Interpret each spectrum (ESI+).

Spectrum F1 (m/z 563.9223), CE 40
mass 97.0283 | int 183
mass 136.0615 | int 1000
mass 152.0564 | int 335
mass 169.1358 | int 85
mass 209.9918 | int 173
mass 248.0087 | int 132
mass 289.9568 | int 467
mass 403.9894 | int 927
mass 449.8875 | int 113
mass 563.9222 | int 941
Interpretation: Low-mass fragments fit 136.0615 C5H6N5+, 97.0283 C5H5O2+. Possible markers: 136.0615 (protonated adenine). No formula scored well. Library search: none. Retention 10.5 min.

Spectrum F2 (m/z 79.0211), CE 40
mass 61.0107 | int 201 | assignment C2H5S+ (H2O lost)
mass 62.0186 | int 31
mass 63.9978 | int 573
mass 64.3121 | int 20
mass 74.3282 | int 19
mass 79.0211 | int 1000 | assignment C2H7OS+ precursor
Interpretation: [M+H]+ of C2H6OS; probably Dimethyl sulfoxide, C[S+](C)[O-] or a near isomer. Retention 10.5 min.
Chance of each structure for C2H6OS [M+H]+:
  Dimethyl sulfoxide, C[S+](C)[O-] (45%)
  not listed (55%)

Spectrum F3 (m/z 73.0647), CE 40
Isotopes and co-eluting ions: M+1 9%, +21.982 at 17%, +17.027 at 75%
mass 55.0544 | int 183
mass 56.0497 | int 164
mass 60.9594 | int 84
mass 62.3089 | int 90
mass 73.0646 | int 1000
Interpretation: Likely formula C4H8O ([M+H]+, ion C4H9O+). Retention 10.5 min.

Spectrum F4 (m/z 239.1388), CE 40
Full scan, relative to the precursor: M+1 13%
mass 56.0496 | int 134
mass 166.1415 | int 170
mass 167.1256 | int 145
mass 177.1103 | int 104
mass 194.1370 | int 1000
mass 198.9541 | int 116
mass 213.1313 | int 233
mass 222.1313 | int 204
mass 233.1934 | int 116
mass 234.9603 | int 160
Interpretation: Low-mass fragments fit 56.0496 C3H6N+. No formula scored well. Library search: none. Retention 10.5 min.

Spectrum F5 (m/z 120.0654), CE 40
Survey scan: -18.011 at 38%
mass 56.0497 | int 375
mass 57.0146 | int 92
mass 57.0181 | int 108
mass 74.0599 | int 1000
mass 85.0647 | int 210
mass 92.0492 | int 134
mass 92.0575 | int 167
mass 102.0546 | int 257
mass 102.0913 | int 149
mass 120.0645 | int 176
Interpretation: Losses from the precursor: H2O to 102.0546, CH2O2 to 74.0599, CH2O2 + H2O to 56.0497. Formula candidates: C4H10NO3+ 0.92. Top candidate: [M+H]+ of C4H9NO3. Assuming C4H10NO3+: fragment formulas: 102.0546 C4H8NO2+, 74.0599 C3H8NO+, 56.0497 C3H6N+. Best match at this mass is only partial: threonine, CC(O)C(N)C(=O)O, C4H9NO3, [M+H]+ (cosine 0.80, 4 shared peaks). Retention 10.5 min.

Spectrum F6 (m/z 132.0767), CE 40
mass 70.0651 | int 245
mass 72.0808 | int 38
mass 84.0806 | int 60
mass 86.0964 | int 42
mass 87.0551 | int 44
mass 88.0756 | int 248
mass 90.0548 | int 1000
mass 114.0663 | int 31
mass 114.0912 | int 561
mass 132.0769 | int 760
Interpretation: [M+H]+ of C4H9N3O2, probably Creatine, CN(CC(=O)O)C(=N)N. The spectrum may be mixed. Retention 10.6 min.

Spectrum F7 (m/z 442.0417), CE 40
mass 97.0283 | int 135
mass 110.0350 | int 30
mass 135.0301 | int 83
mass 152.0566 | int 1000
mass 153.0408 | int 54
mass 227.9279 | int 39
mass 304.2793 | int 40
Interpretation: Low-mass fragments fit 135.0301 C5H3N4O+, 97.0283 C5H5O2+. No formula scored well. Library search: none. Retention 10.6 min.

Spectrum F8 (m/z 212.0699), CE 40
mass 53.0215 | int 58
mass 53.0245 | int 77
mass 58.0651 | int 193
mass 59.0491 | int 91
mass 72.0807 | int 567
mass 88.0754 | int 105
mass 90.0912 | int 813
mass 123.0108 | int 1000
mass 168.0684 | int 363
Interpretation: Low-mass fragments fit 90.0912 C4H12NO+, 88.0754 C4H10NO+, 72.0807 C4H10N+, 59.0491 C3H7O+, 58.0651 C3H8N+. No formula scored well. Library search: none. The spectrum may be mixed. Retention 10.6 min.

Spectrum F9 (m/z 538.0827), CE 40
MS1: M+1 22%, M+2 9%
mass 73.0469 | int 60
mass 91.0571 | int 35
mass 97.0284 | int 101 | assignment C5H5O2+
mass 112.0504 | int 1000 | assignment C4H6N3O+
mass 167.0559 | int 46
mass 299.0609 | int 70 | assignment C9H15O11+
mass 301.0593 | int 91 | assignment C9H19O7P2+
mass 324.0601 | int 44 | assignment C7H20NO9P2+
mass 505.1030 | int 35
Interpretation: Likely formula C14H25N3O15P2 ([M+H]+, ion C14H26N3O15P2+). Likely class: Pyrimidine nucleotides. Retention 10.6 min.
Chance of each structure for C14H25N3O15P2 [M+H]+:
  Cytidine diphosphate ribitol, N=c1ccn(C2OC(COP(=O)(O)OP(=O)(O)OCC(O)C(O)C(O)CO)C(O)C2O)c(O)n1 (30%)
  not listed (70%)

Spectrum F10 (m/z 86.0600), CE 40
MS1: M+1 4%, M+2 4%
mass 52.9662 | int 6
mass 58.0652 | int 8 | assignment C3H8N+ (CO lost)
mass 68.0494 | int 9 | assignment C4H6N+ (H2O lost)
mass 69.0334 | int 86 | assignment C4H5O+ (NH3 lost)
mass 86.0599 | int 1000 | assignment C4H8NO+ precursor
Interpretation: Tentatively 2-Pyrrolidinone, OC1=NCCC1 or a related isomer (C4H7NO, [M+H]+). Retention 10.6 min.
Chance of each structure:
  2-Pyrrolidinone, OC1=NCCC1 as [M+H]+ (33%)
  gamma-Aminobutyric acid, NCCCC(=O)O as [M+H-H2O]+ (5%)
  not listed (62%)

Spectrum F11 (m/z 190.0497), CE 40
mass 65.0387 | int 30
mass 70.0651 | int 32
mass 98.0599 | int 208
mass 116.0704 | int 380
mass 121.0283 | int 139 | assignment C7H5O2+ (C3H3NO lost)
mass 121.0393 | int 33
mass 149.0232 | int 1000 | assignment C8H5O3+ (C2H3N lost)
Interpretation: Tentative composition C10H8NO3+. The spectrum may be mixed. Retention 10.6 min.

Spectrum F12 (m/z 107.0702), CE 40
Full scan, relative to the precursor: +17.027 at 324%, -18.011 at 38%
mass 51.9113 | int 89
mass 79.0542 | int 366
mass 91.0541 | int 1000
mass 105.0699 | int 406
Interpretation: Likely formula C4H10O3 ([M+H]+, ion C4H11O3+). Much of the strong signal is not assigned to this ion. Retention 10.6 min.

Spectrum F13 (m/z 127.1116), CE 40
mass 55.0543 | int 135 | assignment C4H7+ (C4H8O lost)
mass 73.0647 | int 141 | assignment C4H9O+ (C4H6 lost)
mass 79.0541 | int 189 | assignment C6H7+ (C2H8O lost)
mass 81.0336 | int 156
mass 81.0697 | int 1000 | assignment C6H9+ (C2H6O lost)
mass 99.0440 | int 102
mass 109.0286 | int 103
mass 109.0647 | int 669
mass 109.1012 | int 241 | assignment C8H13+ (H2O lost)
mass 127.1121 | int 114 | assignment C8H15O+ precursor
Interpretation: Likely formula C8H14O ([M+H]+, ion C8H15O+). The spectrum may be mixed. Retention 10.6 min.

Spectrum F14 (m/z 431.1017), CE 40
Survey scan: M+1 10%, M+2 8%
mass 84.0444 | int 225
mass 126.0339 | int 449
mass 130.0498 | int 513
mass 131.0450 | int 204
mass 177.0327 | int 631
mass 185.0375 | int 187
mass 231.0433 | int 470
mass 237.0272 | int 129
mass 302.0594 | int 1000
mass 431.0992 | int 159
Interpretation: Losses from the precursor: C5H7NO3 to 302.0594. Formula candidates: C19H19N4O6S+ 0.62. Top candidate: [M+H]+ of C19H18N4O6S. Assuming C19H19N4O6S+: fragments: 302.0594 C14H12N3O3S+, 131.0450 C4H7N2O3+, 130.0498 C5H8NO3+, 84.0444 C4H6NO+. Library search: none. Retention 10.6 min.

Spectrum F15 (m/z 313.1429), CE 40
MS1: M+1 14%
mass 91.0541 | int 1000 | assignment C7H7+
mass 105.0446 | int 33
mass 149.0232 | int 396 | assignment C8H5O3+ (C11H16O lost)
mass 193.1332 | int 87
Interpretation: [M+H]+ of C19H20O4; probably Benzyl butyl phthalate, CCCCOC(=O)c1ccccc1C(=O)OCc1ccccc1 or a near isomer. Likely class: Benzene and substituted derivatives. Retention 10.6 min.
Chance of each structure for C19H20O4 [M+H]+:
  Benzyl butyl phthalate, CCCCOC(=O)c1ccccc1C(=O)OCc1ccccc1 (86%)
  not listed (14%)

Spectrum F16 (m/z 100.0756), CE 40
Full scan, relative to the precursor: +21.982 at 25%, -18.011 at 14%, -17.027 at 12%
mass 55.0544 | int 19 | assignment C4H7+ (CH3NO lost)
mass 58.0289 | int 30 | assignment C2H4NO+ (C3H6 lost)
mass 58.0650 | int 12 | assignment C3H8N+ (C2H2O lost)
mass 69.0336 | int 20 | assignment C4H5O+ (CH5N lost)
mass 72.0443 | int 39 | assignment C3H6NO+ (C2H4 lost)
mass 72.0808 | int 15 | assignment C4H10N+ (CO lost)
mass 82.0652 | int 20 | assignment C5H8N+ (H2O lost)
mass 83.0854 | int 36
mass 95.1098 | int 11
mass 100.0755 | int 1000 | assignment C5H10NO+ precursor
Interpretation: Likely formula C5H9NO ([M+H]+, ion C5H10NO+). Retention 10.6 min.
Chance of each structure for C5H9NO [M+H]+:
  Butyl isocyanate, CCCCN=C=O (8%)
  4-ethylazetidin-2-one, CCC1CC(=O)N1 (7%)
  not listed (85%)

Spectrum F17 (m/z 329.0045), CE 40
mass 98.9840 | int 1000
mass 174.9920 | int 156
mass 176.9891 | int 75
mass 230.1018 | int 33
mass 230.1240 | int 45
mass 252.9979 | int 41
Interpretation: Tentative composition C9H19Cl3O4P+. The selected precursor is its M+2 isotope peak. Retention 10.6 min.

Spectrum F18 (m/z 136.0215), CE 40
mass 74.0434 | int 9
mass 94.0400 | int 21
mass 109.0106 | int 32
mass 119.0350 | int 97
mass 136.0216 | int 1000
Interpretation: Tentative composition C7H6NS+. The spectrum may be mixed. Retention 10.6 min.

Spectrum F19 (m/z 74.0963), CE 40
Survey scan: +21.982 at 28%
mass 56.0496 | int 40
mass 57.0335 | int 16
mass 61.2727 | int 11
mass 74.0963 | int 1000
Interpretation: The ion is C4H12N+. Retention 10.6 min.

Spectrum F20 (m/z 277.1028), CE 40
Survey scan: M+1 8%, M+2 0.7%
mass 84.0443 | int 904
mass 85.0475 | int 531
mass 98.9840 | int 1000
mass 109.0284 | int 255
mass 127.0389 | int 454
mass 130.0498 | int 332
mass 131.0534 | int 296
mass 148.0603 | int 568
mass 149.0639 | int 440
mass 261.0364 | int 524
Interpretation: The ion is C10H17N2O7+. A better scan would help confirm this. Much of the strong signal is not assigned to this ion. Retention 10.6 min.

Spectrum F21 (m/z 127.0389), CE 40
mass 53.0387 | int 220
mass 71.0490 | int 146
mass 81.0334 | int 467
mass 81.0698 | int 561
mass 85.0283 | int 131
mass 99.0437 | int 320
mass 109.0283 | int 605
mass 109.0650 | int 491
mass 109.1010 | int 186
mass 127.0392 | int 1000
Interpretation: Losses from the precursor: H2O to 109.0283, CO to 99.0437, CH2O2 to 81.0334, C2H2O3 to 53.0387. Low-mass fragments fit 109.0283 C6H5O2+, 99.0437 C5H7O2+, 85.0283 C4H5O2+, 81.0334 C5H5O+, 71.0490 C4H7O+, 53.0387 C4H5+. No formula scored well. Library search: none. The spectrum may be mixed. Retention 10.6 min.

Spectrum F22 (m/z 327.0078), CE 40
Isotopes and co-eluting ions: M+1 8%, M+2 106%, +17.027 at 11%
mass 57.0700 | int 243 | assignment C4H9+
mass 98.9840 | int 1000
mass 127.1115 | int 162 | assignment C8H15O+ (CH4Cl3O3P lost)
mass 174.9921 | int 200
mass 251.0009 | int 57
Interpretation: Tentative composition C9H19Cl3O4P+. Retention 10.6 min.
Chance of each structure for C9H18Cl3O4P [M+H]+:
  Tris(2-chloropropyl) phosphate, CC(Cl)COP(=O)(OCC(C)Cl)OCC(C)Cl (19%)
  Tris(1-chloro-2-propyl)phosphate, CC(CCl)OP(=O)(OC(C)CCl)OC(C)CCl (17%)
  bis(1-chloropropan-2-yl) 2-chloropropyl phosphate, CC(Cl)COP(=O)(OC(C)CCl)OC(C)CCl (6%)
  1-chloropropan-2-yl bis(2-chloropropyl) phosphate, CC(Cl)COP(=O)(OCC(C)Cl)OC(C)CCl (4%)
  Tris(3-chloropropyl) phosphate, O=P(OCCCCl)(OCCCCl)OCCCCl (4%)
  not listed (50%)

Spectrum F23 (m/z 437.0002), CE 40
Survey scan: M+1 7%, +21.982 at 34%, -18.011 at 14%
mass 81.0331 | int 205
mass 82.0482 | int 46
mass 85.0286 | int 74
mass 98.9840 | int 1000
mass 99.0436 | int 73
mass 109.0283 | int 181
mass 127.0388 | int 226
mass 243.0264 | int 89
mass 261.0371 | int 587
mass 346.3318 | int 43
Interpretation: Low-mass fragments fit 127.0388 C6H7O3+, 109.0283 C6H5O2+, 99.0436 C5H7O2+, 85.0286 C4H5O2+, 81.0331 C5H5O+. No formula scored well. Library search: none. Retention 10.7 min.

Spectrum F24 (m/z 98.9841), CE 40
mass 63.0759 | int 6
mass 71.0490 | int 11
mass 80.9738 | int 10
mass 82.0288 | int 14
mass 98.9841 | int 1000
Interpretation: The ion is H4O4P+. May be an in-source fragment. Retention 10.7 min.

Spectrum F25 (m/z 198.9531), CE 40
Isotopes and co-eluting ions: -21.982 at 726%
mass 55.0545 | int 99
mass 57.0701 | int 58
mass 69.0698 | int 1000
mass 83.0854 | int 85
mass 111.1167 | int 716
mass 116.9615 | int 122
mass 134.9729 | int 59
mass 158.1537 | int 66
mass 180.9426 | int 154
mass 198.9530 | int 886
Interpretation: The ion is CH6NaO6P2+. Much of the strong signal is not assigned to this ion. Retention 10.7 min.

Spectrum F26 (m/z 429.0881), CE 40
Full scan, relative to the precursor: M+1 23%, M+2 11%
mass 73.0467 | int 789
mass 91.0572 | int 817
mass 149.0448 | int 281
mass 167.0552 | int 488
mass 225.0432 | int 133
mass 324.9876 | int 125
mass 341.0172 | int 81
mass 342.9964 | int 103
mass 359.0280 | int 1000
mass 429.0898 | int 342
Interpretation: Reads as siloxane background ion. Retention 10.7 min.

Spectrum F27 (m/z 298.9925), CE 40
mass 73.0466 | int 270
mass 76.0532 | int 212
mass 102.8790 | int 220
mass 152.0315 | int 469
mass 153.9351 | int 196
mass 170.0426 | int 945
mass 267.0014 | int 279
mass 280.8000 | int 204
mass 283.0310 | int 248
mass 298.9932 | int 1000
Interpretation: The ion is C6H13KO9P+. Another ion of the same compound would help confirm this. Retention 10.7 min.

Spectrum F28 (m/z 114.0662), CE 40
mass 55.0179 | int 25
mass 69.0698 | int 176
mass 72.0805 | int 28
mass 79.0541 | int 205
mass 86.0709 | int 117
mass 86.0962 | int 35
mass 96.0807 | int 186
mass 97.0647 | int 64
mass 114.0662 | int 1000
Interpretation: The ion is C4H8N3O+. Another ion of the same compound would help confirm this. The spectrum may be mixed. Retention 10.7 min.

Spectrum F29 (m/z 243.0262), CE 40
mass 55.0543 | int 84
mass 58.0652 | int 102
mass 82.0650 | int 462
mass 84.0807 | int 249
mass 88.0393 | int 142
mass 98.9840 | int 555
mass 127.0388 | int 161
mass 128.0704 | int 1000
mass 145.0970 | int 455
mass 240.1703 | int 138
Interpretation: Low-mass fragments fit 88.0393 C3H6NO2+, 82.0650 C5H8N+, 58.0652 C3H8N+, 55.0543 C4H7+. No formula scored well. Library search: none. The spectrum may be mixed. Retention 10.7 min.

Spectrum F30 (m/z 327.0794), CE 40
mass 57.0700 | int 238 | assignment C4H9+
mass 98.9840 | int 929
mass 127.1114 | int 152 | assignment C8H15O+ (C3HN2NaO7 lost)
mass 152.0314 | int 52 | assignment C5H7NNaO3+ (C6H9NO5 lost)
mass 170.0424 | int 125 | assignment C5H9NNaO4+ (C6H7NO4 lost)
mass 174.9921 | int 169
mass 198.0372 | int 210 | assignment C6H9NNaO5+ (C5H7NO3 lost)
mass 250.9996 | int 41
mass 304.2940 | int 53
mass 327.0791 | int 1000 | assignment C11H16N2NaO8+ precursor
Interpretation: Likely formula C11H16N2O8 ([M+Na]+, ion C11H16N2NaO8+). A better scan would help confirm this. The spectrum may be mixed. Retention 10.7 min.
Chance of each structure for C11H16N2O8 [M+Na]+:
  spaglumic acid, CC(=O)NC(CC(=O)O)C(=O)NC(CCC(=O)O)C(=O)O (9%)
  CC(=O)NC(CC(=O)NC(CCC(=O)O)C(=O)O)C(=O)O (6%)
  O=CNC(CCC(=O)O)C(=O)NC(CCC(=O)O)C(=O)O (in silico) (4%)
  not listed (81%)

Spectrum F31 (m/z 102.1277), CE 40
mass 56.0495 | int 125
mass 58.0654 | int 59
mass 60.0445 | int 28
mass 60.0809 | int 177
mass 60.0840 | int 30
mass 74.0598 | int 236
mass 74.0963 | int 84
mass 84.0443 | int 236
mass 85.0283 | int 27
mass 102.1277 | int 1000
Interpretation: The ion is C6H16N+. The spectrum may be mixed. Retention 10.7 min.

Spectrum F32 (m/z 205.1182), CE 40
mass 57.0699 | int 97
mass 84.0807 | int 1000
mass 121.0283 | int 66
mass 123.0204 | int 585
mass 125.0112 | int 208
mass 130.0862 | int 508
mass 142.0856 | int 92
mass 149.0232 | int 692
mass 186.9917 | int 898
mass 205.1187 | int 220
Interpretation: [M+H]+ of C8H16N2O4; best candidate, uncertain: CML - carboxymethyl lysine, NC(CCCCNCC(=O)O)C(=O)O. The spectrum may be mixed. Retention 10.7 min.

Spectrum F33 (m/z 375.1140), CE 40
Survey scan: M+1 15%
mass 96.9283 | int 49
mass 109.0162 | int 60
mass 110.0348 | int 706 | assignment C4H4N3O+
mass 128.0453 | int 1000 | assignment C4H6N3O2+
mass 198.9528 | int 324
mass 231.9852 | int 121 | assignment C7H4O9+•
mass 243.0721 | int 631 | assignment C8H11N4O5+ (piece *n1cnc(C(=O)NC(CC(=O)O)C(=O)O)c1N)
Interpretation: [M+H]+ of C13H18N4O9, probably Nc1c(C(=O)NC(CC(=O)O)C(=O)O)ncn1C1OC(CO)C(O)C1O. Likely class: Purine nucleosides. Retention 10.7 min.
Chance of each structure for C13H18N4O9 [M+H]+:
  Nc1c(C(=O)NC(CC(=O)O)C(=O)O)ncn1C1OC(CO)C(O)C1O (72%)
  not listed (28%)

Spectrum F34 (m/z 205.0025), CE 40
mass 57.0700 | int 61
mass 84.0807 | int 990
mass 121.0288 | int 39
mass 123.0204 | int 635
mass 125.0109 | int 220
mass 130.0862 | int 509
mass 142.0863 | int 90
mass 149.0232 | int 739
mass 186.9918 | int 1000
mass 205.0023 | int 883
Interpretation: Losses from the precursor: H2O to 186.9918. No formula scored well. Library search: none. The spectrum may be mixed. Retention 10.7 min.

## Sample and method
Mass spectrometer: Thermo Q Exactive HF-X Orbitrap
Study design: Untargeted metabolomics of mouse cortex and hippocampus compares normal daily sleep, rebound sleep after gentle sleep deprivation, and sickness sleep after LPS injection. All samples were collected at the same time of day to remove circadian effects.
Run type: pooled QC
Method: data-dependent MS/MS, positive mode
This injection: chromatography: HILIC; SeQuant ZIC- pHILIC (150 x 2.1mm,5um); material: Brain
Data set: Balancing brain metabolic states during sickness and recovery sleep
